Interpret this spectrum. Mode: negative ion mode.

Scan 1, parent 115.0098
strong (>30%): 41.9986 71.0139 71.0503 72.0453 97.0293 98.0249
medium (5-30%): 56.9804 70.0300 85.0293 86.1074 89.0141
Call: Low-mass fragments fit 70.0300 C3H4NO-. The spectrum may be mixed. RT = 240 s Energy setting: 30.

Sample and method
Mass spectrometer: Thermo Orbitrap Exploris 120
Study design: Untargeted metabolomics of wild-type and CRISPR TIGAR-knockout HT-29 Cl.16E goblet-like colon cells grown in bicarbonate-free DMEM with dialyzed serum. The design compares knockout with wild type, three biological replicates each, to see effects on the pentose phosphate pathway.
Run type: pooled QC
Run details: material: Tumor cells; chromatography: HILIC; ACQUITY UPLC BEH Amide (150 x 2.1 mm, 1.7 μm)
Title: Comparative Untargeted Metabolomics of TIGAR-Knockout and Control HT29 CL.16E Cells
